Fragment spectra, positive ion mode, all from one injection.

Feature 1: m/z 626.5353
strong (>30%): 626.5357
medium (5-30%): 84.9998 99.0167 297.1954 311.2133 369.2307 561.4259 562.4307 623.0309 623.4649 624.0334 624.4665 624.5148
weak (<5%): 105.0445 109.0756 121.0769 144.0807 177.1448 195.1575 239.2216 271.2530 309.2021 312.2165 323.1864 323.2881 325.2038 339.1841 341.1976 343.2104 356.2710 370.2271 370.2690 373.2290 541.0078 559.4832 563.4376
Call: Small ions: 144.0807 C10H10N+, 109.0756 C6H9N2+, 105.0445 C6H5N2+. No formula scored well. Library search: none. RT = 10.3 min

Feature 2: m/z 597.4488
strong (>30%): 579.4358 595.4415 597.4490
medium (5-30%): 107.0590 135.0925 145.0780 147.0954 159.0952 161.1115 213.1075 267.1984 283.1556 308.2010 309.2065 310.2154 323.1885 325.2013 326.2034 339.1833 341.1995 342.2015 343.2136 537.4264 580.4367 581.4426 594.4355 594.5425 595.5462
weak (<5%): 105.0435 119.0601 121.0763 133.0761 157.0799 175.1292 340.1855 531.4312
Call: Mass differences fit H2O to 579.4358, C2H4O2 to 537.4264. Small ions: 119.0601 C7H7N2+. No formula scored well. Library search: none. RT = 10.3 min

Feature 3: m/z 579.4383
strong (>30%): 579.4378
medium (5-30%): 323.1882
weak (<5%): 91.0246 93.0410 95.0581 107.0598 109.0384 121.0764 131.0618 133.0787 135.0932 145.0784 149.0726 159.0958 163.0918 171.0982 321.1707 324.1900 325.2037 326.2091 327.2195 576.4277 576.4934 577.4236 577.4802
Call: Small ions: 107.0598 C6H7N2+. No formula scored well. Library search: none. RT = 10.4 min

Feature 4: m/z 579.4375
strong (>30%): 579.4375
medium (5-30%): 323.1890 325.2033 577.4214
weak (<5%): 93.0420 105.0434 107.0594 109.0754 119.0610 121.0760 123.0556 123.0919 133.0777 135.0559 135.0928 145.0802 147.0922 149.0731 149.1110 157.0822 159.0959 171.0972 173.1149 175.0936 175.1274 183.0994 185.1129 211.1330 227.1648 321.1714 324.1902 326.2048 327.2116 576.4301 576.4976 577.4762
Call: Small ions: 147.0922 C9H11N2+, 123.0919 C7H11N2+, 123.0556 C6H7N2O+. No formula scored well. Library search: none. RT = 10.4 min

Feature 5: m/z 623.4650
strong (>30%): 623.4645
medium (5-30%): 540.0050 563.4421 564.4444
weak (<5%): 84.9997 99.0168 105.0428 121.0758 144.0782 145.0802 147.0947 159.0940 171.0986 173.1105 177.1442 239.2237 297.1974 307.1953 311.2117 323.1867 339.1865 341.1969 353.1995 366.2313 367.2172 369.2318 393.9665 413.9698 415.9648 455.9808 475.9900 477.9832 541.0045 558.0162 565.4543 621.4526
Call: Mass differences fit C2H4O2 to 563.4421. No formula scored well. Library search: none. RT = 10.4 min

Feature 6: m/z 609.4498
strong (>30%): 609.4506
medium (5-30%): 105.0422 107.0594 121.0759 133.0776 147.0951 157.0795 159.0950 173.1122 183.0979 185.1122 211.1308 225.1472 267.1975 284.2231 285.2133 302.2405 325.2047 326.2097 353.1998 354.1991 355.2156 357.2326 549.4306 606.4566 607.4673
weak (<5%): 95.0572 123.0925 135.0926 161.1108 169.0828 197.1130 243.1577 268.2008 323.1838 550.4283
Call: No formula scored well. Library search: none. RT = 10.4 min

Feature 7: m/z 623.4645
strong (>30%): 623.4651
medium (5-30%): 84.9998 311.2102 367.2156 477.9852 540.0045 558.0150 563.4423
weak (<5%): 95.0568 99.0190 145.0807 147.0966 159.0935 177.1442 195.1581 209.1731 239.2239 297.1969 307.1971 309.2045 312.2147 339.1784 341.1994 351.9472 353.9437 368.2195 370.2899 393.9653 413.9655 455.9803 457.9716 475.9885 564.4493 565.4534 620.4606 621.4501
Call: Mass differences fit C2H4O2 to 563.4423. Small ions: 99.0190 C3H3N2O2+. No formula scored well. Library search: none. RT = 10.5 min

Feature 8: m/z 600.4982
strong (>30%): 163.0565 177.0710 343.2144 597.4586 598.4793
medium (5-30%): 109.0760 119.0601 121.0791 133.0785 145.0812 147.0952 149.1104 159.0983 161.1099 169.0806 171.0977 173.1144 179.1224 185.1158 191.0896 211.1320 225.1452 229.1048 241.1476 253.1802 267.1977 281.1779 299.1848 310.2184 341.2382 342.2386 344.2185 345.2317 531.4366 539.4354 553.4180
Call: Small ions: 119.0601 C7H7N2+, 109.0760 C6H9N2+. No formula scored well. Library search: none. RT = 10.5 min

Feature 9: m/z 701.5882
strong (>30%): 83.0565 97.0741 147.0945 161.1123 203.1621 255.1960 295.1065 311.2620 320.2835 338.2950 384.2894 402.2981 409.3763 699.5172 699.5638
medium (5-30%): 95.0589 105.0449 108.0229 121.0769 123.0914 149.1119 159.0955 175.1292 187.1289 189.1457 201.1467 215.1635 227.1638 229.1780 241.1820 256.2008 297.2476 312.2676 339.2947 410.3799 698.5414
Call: Small ions: 123.0914 C7H11N2+, 105.0449 C6H5N2+. No formula scored well. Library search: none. RT = 10.6 min

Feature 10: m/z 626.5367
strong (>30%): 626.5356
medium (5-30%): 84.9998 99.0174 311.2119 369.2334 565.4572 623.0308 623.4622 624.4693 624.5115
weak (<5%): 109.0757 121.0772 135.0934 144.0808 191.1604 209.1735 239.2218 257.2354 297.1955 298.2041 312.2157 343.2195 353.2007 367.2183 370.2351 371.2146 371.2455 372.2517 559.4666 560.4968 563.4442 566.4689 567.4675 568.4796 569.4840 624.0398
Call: Small ions: 144.0808 C10H10N+, 109.0757 C6H9N2+. No formula scored well. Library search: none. RT = 10.6 min

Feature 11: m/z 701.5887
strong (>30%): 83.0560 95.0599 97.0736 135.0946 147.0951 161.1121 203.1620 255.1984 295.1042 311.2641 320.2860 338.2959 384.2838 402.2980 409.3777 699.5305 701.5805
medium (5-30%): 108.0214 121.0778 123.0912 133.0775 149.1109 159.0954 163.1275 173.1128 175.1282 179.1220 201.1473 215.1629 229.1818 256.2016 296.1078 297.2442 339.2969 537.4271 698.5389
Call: Small ions: 123.0912 C7H11N2+, 95.0599 C5H7N2+. No formula scored well. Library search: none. RT = 10.6 min

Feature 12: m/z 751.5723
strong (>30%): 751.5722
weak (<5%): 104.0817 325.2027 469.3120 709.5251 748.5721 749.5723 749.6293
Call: Mass differences fit C3H6 to 709.5251. Small ions: 104.0817 C3H10N3O+. No formula scored well. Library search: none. RT = 10.6 min

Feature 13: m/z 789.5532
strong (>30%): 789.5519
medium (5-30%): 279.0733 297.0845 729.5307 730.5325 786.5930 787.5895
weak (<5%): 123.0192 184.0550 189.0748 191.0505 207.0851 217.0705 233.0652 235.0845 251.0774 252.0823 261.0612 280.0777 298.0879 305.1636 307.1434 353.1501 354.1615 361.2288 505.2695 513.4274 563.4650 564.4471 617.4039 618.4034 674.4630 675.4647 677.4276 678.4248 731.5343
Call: Mass differences fit C2H4O2 to 729.5307. Small ions: 123.0192 C5H3N2O2+. No formula scored well. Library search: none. RT = 10.7 min

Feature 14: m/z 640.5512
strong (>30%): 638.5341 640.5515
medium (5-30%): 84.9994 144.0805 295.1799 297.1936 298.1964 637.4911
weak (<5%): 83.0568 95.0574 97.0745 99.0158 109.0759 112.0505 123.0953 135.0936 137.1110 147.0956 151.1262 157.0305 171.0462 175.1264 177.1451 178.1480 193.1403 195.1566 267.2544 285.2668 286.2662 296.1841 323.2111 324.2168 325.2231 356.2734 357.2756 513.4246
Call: Small ions: 144.0805 C10H10N+, 112.0505 C4H6N3O+, 109.0759 C6H9N2+. No formula scored well. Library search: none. RT = 10.8 min

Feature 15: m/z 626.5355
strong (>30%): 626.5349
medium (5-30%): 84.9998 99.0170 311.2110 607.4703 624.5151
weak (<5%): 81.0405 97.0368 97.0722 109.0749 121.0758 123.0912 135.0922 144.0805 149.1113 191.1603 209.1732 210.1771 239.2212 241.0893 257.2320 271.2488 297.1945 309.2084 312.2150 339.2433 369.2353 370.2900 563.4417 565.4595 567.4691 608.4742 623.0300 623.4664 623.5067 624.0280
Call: Small ions: 144.0805 C10H10N+, 135.0922 C8H11N2+, 123.0912 C7H11N2+. No formula scored well. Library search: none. RT = 10.8 min

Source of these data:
Source: Sarcophyton glaucum
Mass spectrometer: maXis
Run details: material: soft coral, dried; extract: dichloromethane-methanol (1:1); method: C18 reverse phase, ESI positive, maXis; setting: marine, 5-30 m depth
Title: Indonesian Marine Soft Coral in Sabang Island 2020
